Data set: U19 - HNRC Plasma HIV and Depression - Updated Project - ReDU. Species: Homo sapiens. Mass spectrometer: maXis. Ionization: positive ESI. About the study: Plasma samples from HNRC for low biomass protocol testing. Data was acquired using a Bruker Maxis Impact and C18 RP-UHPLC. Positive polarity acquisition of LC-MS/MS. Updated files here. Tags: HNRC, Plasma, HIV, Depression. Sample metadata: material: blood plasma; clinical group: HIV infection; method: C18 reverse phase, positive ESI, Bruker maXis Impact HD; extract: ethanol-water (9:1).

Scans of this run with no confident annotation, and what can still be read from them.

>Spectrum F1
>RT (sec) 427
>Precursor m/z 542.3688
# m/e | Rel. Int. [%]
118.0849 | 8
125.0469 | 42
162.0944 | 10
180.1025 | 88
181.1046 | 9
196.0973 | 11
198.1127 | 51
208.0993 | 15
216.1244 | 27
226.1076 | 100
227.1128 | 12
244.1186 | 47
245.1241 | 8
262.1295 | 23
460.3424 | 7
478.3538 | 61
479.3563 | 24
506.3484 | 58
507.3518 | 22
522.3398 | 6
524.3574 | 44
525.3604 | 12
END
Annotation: Assigned ions: 506.3484 C29H48NO6+, 478.3538 C28H48NO5+, 226.1076 C11H16NO4+, 180.1025 C10H14NO2+. C29H52NO8+; most likely C29H51NO8 as [M+H]+. No structure assigned.

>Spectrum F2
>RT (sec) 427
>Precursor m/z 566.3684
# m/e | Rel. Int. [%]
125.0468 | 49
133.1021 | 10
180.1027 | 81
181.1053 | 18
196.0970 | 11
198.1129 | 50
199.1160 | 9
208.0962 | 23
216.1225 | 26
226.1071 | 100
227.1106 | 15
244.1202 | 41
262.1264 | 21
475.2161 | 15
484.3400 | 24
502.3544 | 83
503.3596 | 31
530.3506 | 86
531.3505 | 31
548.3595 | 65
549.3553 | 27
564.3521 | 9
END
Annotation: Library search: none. Formula: undetermined.

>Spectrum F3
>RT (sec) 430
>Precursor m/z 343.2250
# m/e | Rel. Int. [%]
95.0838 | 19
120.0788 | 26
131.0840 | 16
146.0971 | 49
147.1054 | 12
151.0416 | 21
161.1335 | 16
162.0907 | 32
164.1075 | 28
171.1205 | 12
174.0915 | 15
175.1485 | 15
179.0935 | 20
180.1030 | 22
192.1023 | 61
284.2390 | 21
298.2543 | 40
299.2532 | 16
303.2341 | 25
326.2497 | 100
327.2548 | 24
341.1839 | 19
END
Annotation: Ion formula probably C20H32NaO3+. This scan alone may not settle the call. Much of the strong signal is not assigned to this ion.

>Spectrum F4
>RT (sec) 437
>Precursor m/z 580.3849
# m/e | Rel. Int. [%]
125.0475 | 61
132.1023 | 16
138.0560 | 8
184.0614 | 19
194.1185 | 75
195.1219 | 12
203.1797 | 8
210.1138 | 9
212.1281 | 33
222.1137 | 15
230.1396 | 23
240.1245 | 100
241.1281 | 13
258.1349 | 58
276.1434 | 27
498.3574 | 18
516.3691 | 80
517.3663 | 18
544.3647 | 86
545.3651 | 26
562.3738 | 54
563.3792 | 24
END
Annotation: Ion formula probably C32H54NO8+.

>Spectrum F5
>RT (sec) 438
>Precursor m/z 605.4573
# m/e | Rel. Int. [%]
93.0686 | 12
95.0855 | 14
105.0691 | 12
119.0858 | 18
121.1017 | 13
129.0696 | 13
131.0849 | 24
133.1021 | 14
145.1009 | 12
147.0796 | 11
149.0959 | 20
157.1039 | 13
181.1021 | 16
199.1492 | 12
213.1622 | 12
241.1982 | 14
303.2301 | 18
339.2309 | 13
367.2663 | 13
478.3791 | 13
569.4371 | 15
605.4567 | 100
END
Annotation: Main product ions: 149.0959 C10H13O+, 131.0849 C10H11+, 119.0858 C9H11+. Ion formula probably C40H61O4+.

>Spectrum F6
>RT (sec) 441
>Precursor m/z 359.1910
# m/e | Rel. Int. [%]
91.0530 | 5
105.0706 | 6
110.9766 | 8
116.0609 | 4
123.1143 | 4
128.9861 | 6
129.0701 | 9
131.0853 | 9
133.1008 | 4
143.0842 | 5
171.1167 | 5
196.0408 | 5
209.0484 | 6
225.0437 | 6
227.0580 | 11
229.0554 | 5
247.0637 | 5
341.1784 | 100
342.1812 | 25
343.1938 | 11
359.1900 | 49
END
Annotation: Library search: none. Tentative formulas, best first: C19H27N4OS+ (score 0.15, explains 68%). Mass differences fit H2O to 341.1784. Fragments with one fitting formula: 131.0853 C10H11+, 129.0701 C10H9+, 105.0706 C8H9+.

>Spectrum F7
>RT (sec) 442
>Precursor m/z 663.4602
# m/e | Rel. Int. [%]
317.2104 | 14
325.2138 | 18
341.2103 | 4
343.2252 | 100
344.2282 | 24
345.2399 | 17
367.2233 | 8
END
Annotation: Main product ions: 367.2233 C22H32NaO3+, 345.2399 C20H34NaO3+, 325.2138 C20H30NaO2+. Ion formula probably C40H64NaO6+.

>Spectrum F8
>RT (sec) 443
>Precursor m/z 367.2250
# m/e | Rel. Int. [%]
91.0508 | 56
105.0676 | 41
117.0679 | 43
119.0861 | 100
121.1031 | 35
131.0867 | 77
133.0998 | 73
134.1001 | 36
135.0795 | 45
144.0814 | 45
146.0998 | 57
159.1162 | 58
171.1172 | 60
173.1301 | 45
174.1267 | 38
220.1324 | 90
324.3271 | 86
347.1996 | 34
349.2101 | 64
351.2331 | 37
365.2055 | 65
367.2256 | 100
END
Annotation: Ion formula probably C22H32NaO3+.

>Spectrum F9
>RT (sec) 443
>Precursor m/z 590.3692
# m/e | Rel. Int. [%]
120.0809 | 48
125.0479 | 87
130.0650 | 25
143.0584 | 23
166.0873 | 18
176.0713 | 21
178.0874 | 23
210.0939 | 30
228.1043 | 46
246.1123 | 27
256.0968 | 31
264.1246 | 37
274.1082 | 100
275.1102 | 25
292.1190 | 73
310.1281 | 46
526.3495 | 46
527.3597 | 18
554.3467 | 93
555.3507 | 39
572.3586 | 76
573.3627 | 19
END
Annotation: Ion formula probably C33H52NO8+.

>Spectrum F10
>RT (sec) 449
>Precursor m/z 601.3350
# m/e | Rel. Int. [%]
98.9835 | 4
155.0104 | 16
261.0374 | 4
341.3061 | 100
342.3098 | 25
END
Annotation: Likely the lipid LPI 18:0 (C27H53O12P, [M+H]+).

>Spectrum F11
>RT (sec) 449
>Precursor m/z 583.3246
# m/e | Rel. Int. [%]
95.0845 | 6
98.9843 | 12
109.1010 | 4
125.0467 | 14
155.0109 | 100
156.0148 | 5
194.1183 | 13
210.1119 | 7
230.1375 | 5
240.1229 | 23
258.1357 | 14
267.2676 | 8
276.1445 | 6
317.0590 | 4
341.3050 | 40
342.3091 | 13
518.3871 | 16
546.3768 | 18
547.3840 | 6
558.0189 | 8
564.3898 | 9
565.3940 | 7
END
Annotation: A weak lead: LPI 18:0, C27H53O12P, [M+H-H2O]+.

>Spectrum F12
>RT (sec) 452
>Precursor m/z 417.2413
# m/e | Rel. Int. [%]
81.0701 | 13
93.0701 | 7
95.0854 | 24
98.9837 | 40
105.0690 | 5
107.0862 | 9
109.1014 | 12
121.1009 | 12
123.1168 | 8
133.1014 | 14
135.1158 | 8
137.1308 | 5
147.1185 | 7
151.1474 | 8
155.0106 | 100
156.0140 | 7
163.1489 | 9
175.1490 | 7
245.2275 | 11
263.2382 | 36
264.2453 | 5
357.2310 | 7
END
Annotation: Ion formula probably C21H38O6P+.
Structure candidates for C21H37O6P [M+H]+, most likely first: CPA(18:2(9Z,12Z)/0:0), CCCCCC=CCC=CCCCCCCCC(=O)OCC1COP(=O)(O)O1 (43%) | other (57%)

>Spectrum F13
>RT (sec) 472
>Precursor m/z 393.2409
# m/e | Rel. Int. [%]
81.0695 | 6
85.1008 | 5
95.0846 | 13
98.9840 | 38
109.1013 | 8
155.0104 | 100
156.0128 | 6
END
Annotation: Main product ions: 155.0104 C3H8O5P+, 98.9840 H4O4P+. The ion is C19H38O6P+. Likely class: Glycerophospholipids.

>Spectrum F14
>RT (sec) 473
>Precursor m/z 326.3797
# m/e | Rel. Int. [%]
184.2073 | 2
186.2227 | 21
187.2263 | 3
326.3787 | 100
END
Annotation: The ion is C22H48N+. This scan alone may not settle the call.

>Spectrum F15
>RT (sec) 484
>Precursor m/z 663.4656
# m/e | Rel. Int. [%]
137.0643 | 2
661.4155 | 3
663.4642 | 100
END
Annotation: Ion formula probably C33H68NaO11+. This ion alone may not settle the call.

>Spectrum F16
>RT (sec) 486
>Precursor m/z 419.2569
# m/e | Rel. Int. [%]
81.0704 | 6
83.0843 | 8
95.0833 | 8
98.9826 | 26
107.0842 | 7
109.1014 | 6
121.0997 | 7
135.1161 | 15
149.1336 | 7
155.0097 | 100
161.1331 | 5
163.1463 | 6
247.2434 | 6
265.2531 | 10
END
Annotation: The ion is C21H40O6P+. Likely class: Glycerophospholipids.

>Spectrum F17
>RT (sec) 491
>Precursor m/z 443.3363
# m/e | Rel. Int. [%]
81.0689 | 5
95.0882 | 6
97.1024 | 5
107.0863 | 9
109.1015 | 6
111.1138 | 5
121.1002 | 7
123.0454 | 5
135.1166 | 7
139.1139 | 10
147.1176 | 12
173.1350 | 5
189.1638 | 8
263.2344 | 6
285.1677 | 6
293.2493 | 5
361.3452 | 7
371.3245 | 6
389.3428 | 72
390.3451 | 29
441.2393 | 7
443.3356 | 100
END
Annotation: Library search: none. Formula: undetermined. Fragments with one fitting formula: 147.1176 C11H15+, 135.1166 C10H15+, 109.1015 C8H13+, 107.0863 C8H11+.

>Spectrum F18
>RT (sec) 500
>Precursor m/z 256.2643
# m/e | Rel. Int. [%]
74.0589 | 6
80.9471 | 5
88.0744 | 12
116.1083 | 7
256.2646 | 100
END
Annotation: The ion is C16H34NO+.

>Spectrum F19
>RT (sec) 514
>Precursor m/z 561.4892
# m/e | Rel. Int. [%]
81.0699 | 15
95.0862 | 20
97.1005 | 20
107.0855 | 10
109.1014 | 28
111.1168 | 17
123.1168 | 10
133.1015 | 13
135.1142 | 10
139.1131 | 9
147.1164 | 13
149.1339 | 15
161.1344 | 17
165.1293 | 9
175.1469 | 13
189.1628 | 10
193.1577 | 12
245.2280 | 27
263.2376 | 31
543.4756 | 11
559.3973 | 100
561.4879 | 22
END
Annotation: The ion is C36H65O4+. Likely class: Fatty Acyls.

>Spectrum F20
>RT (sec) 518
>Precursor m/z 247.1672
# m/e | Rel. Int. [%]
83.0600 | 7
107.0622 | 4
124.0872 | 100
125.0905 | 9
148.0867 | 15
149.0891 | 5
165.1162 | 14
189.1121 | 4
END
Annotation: Ion formula probably C12H19N6+.

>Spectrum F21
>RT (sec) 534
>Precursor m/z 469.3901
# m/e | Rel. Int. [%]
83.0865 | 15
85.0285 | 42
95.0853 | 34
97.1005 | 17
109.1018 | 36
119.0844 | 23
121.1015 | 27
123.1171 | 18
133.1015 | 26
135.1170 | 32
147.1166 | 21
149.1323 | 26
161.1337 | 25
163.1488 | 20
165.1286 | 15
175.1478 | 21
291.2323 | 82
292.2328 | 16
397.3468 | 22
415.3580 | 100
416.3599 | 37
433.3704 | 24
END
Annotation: Ion formula probably C28H53O5+. This scan alone may not settle the call.

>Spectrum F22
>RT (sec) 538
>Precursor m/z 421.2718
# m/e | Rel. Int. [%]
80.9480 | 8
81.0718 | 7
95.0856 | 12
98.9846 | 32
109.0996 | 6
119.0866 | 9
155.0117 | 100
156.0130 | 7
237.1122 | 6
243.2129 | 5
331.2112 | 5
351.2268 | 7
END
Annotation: Ion formula probably C21H42O6P+. This scan alone may not settle the call.
